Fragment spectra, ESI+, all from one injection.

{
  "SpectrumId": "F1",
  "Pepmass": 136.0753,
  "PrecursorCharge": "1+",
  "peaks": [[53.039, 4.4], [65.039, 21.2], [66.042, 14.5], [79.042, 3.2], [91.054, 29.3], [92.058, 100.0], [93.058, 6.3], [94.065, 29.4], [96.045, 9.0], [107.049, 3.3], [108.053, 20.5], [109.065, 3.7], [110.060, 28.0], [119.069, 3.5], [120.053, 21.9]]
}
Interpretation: Mass differences fit C2H2O to 94.065, CH3NO to 91.054. Fragments: 94.065 C6H8N+, 91.054 C7H7+. The ion is C8H10NO+. Some main peaks are unassigned, so the spectrum may be mixed. Retention time: 10.0 min. CE 53.

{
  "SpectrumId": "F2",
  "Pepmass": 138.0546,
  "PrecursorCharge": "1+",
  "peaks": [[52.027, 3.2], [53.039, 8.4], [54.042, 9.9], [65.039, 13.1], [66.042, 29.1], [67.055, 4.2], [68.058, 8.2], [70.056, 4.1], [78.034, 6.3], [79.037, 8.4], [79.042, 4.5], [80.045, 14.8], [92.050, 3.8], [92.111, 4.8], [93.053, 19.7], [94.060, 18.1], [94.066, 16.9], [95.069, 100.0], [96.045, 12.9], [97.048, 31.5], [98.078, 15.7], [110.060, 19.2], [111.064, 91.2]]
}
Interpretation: Mass differences fit CO to 110.060, C2H2O to 96.045, CO2 to 94.066. Peaks explained: 110.060 C6H8NO+, 94.066 C6H8N+. The ion is C7H8NO2+. Some main peaks are unassigned, so the spectrum may be mixed. Retention time: 10.1 min. CE 53.

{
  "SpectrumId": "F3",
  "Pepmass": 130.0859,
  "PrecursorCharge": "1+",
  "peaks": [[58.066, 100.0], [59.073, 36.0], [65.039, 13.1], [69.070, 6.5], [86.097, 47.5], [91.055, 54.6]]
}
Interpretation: Mass differences fit CO2 to 86.097. Main product ions: 86.097 C5H12N+, 69.070 C5H9+, 65.039 C5H5+, 58.066 C3H8N+. [M]+ of C6H12NO2; best candidate, uncertain: 2-(trimethylazaniumyl)prop-2-enoate, C=C(C(=O)[O-])[N+](C)(C)C. Confidence 0.56. Retention time: 10.1 min. CE 53.
Candidates, with the chance of each: 0.56 2-(trimethylazaniumyl)prop-2-enoate, C=C(C(=O)[O-])[N+](C)(C)C as [M]+; 0.07 trimethyl(prop-2-enoyloxy)azanium, C=CC(=O)O[N+](C)(C)C as [M]+; 0.37 not listed

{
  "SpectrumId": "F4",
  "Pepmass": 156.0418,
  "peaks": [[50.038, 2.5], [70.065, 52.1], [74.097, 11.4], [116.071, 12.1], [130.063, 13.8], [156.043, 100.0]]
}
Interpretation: Ion C5H11KNO2+, likely [M+K]+ of C5H11NO2; structure open. This scan alone may not settle the call. Confidence 0.74. Retention time: 10.2 min. CE 53.

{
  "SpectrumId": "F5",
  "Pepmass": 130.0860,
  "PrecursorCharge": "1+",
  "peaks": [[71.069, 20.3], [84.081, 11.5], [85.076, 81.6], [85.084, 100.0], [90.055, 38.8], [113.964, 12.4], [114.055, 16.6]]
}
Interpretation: Mass differences fit CH2O2 to 84.081. Peaks explained: 114.055 C5H8NO2+, 90.055 C3H8NO2+, 84.081 C5H10N+. Tentative composition C6H12NO2+. Some main peaks are unassigned, so the spectrum may be mixed. Retention time: 10.2 min. CE 53.

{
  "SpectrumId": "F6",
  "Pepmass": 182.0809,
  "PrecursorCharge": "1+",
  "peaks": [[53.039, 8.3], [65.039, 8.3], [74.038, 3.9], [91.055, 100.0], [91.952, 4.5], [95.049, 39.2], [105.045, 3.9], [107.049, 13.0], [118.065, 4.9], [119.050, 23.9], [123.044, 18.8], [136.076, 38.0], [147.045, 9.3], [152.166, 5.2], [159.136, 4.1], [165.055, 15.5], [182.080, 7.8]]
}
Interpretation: Mass differences fit NH3 to 165.055, CH2O2 to 136.076, C2H5NO2 to 107.049. Peaks explained: 136.076 C8H10NO+, 119.050 C8H7O+, 95.049 C6H7O+, 91.055 C7H7+. [M+H]+ of C9H11NO3, probably Tyrosine, NC(Cc1ccc(O)cc1)C(=O)O. Class: Carboxylic acids and derivatives. Confidence 0.88. Retention time: 10.2 min. CE 53.
Candidates for C9H11NO3 [M+H]+, with the chance of each: 0.88 Tyrosine, NC(Cc1ccc(O)cc1)C(=O)O; 0.12 not listed

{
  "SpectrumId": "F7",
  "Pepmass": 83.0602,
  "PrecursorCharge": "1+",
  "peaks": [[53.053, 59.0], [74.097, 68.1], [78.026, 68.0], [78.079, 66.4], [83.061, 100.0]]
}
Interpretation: Tentative composition C4H7N2+. Retention time: 10.3 min. CE 53.

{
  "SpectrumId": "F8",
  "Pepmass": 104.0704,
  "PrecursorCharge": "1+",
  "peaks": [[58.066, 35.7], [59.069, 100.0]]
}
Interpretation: Mass differences fit CH2O2 to 58.066. Ion C4H10NO2+, likely [M+H]+ of C4H9NO2; structure open. Some main peaks are unassigned, so the spectrum may be mixed. Retention time: 10.4 min. CE 53.

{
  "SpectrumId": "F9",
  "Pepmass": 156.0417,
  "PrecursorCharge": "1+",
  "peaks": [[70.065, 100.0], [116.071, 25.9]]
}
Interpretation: Ion C5H11KNO2+, likely [M+K]+ of C5H11NO2; structure open. This scan alone may not settle the call. Confidence 0.74. Retention time: 10.5 min. CE 53.

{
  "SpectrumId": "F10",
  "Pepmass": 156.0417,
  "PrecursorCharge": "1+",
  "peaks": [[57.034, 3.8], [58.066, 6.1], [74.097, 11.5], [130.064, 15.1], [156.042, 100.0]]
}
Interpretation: The ion is C5H11KNO2+. This scan alone may not settle the call. Retention time: 10.6 min. CE 53.

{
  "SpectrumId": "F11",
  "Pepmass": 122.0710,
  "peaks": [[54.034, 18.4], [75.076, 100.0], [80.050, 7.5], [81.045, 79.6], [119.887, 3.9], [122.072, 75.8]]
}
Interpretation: Assigned ions: 81.045 C4H5N2+, 54.034 C3H4N+. The ion is C6H8N3+. Retention time: 10.6 min. CE 53.

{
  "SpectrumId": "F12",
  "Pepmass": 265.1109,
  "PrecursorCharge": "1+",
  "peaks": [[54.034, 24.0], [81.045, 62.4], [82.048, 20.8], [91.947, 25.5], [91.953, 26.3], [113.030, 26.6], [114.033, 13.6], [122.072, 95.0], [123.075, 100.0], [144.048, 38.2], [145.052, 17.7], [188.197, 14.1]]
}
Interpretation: The ion is C12H17N4OS+. Class: Diazines. Confidence 0.99. Retention time: 10.7 min. CE 53.

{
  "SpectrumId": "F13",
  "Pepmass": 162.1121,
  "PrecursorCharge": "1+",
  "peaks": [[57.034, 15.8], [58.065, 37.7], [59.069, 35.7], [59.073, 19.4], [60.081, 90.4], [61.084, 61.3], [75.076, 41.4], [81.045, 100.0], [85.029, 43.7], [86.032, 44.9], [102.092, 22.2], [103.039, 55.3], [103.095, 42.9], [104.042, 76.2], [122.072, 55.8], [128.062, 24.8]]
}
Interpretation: Mass differences fit C3H9N to 103.039, C2H4O2 to 102.092. The ion is C7H16NO3+. Some main peaks are unassigned, so the spectrum may be mixed. Retention time: 10.7 min. CE 53.

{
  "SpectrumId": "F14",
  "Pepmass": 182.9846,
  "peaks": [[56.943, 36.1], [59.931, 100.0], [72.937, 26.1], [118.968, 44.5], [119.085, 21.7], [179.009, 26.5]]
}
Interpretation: Likely inorganic or metal-containing ion. Confidence 0.80. Retention time: 10.9 min. CE 53.

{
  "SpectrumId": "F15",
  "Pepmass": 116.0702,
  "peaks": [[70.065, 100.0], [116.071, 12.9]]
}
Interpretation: Mass differences fit CH2O2 to 70.065. Ion C5H10NO2+, likely [M+H]+ of C5H9NO2; structure open. This scan alone may not settle the call. Confidence 0.71. Retention time: 10.9 min. CE 53.
Candidates for C5H9NO2 [M+H]+, with the chance of each: 0.31 Proline, O=C(O)C1CCCN1; 0.04 Allylglycine, C=CCC(N)C(=O)O; 0.65 not listed

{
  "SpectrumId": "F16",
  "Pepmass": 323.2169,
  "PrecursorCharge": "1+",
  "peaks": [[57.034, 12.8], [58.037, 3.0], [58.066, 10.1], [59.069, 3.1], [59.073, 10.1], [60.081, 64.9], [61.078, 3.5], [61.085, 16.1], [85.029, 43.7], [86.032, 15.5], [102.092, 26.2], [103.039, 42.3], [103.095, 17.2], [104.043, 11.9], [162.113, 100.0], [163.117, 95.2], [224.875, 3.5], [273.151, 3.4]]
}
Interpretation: Tentative composition C14H31N2O6+. This scan alone may not settle the call. Confidence 0.85. Retention time: 10.9 min. CE 53.

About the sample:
Sample origin: Rattus norvegicus
Instrument: Thermo Q Exactive Orbitrap
Treatment: fluoxetine
Material: serum
Dose: 15 mg/kg/day
Time: 3 weeks treatment
Health: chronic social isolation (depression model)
Run details: group: Chronic social isolation
Study: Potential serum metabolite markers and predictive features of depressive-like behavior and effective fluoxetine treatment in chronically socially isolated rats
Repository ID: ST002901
